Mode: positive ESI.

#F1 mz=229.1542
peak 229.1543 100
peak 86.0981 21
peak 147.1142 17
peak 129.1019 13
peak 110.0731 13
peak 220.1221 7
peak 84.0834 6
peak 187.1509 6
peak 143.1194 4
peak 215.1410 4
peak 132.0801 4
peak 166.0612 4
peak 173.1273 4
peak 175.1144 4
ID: Ion formula C11H21N2O3+; adduct and structure open. A better scan would help confirm this. RT = 1.7 min

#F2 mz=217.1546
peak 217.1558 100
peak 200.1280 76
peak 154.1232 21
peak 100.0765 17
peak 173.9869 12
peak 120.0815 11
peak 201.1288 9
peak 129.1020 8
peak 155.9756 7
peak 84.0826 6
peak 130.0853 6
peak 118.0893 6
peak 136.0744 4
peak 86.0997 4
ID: Neutral losses: NH3 to 200.1280. Ion C10H21N2O3+, likely [M+H]+ of C10H20N2O3; structure open. A better scan would help confirm this. RT = 1.7 min.
Ranked candidates for C10H20N2O3 [M+H]+: 2-(5-aminopentanoylamino)-3-methylbutanoic acid, CC(C)C(NC(=O)CCCCN)C(=O)O, p=17%; something else, p=83%

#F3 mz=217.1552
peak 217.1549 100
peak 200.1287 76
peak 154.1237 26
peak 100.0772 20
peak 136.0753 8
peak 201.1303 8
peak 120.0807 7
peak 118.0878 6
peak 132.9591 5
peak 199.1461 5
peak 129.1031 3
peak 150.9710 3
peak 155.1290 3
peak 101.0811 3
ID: Neutral losses: NH3 to 200.1287. Ion C10H21N2O3+, likely [M+H]+ of C10H20N2O3; structure open. A better scan would help confirm this. RT = 1.7 min

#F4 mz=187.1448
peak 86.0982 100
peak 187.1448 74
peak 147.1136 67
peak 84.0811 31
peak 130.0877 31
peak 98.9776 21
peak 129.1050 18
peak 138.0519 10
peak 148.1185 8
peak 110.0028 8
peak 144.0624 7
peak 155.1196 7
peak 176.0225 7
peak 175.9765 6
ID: Ion formula C9H19N2O2+; adduct and structure open. A better scan would help confirm this. RT = 1.7 min

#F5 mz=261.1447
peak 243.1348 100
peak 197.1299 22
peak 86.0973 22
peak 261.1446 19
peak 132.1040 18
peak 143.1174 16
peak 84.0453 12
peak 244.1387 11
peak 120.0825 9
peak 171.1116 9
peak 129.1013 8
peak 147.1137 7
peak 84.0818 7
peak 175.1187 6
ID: Neutral losses: H2O to 243.1348, CH2O2 + H2O to 197.1299. Tentatively gamma-Glutamylleucine, CC(C)CC(NC(=O)CCC(N)C(=O)O)C(=O)O or a related isomer (C11H20N2O5, [M+H]+). Class: Carboxylic acids and derivatives. A better scan would help confirm this. RT = 1.7 min.
Ranked candidates for C11H20N2O5 [M+H]+: gamma-Glutamylleucine, CC(C)CC(NC(=O)CCC(N)C(=O)O)C(=O)O, p=45%; gamma-Glu-Ile, CCC(C)C(NC(=O)CCC(N)C(=O)O)C(=O)O, p=15%; 2-[[(4S)-4-amino-4-carboxybutanoyl]amino]hexanoic acid, CCCCC(NC(=O)CCC(N)C(=O)O)C(=O)O, p=6%; something else, p=34%

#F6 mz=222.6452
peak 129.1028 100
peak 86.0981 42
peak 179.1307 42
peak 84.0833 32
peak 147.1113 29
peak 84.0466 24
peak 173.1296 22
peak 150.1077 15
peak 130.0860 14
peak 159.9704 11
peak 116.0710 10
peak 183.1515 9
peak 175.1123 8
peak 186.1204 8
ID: Unknown. RT = 1.7 min

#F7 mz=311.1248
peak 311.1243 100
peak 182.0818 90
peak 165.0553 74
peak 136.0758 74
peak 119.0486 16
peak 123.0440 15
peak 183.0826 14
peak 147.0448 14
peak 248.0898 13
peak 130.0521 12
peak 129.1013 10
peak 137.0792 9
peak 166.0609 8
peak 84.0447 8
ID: Neutral losses: C5H7NO3 to 182.0818. Peaks explained: 182.0818 C9H12NO3+, 165.0553 C9H9O3+, 147.0448 C9H7O2+, 136.0758 C8H10NO+, 123.0440 C7H7O2+, 119.0486 C8H7O+. [M+H]+ of C14H18N2O6, probably Glutamyltyrosine, NC(CCC(=O)NC(Cc1ccc(O)cc1)C(=O)O)C(=O)O. Class: Carboxylic acids and derivatives. RT = 1.7 min.
Ranked candidates for C14H18N2O6 [M+H]+: Glutamyltyrosine, NC(CCC(=O)NC(Cc1ccc(O)cc1)C(=O)O)C(=O)O, p=85%; something else, p=15%

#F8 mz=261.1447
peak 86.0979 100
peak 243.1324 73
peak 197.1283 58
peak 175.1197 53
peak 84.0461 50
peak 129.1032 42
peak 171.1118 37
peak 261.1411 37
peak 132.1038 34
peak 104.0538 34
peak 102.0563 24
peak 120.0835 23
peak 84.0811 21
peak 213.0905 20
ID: Neutral losses: CH2O2 + H2O to 197.1283, C5H8O4 to 129.1032. Ion formula C11H21N2O5+; adduct and structure open. A better scan would help confirm this. RT = 1.7 min

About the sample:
Sample origin: Mus musculus
Acquired on: maXis
Preparation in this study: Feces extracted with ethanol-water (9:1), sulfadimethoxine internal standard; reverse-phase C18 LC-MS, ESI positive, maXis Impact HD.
Treatment: high-fat diet
Health: NASH, obesity, HCC
Extract: ethanol-water (9:1)
Genotype: wild type
Material: feces
Strain: C57Bl/6
Antibiotics: none
Time: 11 months
Method: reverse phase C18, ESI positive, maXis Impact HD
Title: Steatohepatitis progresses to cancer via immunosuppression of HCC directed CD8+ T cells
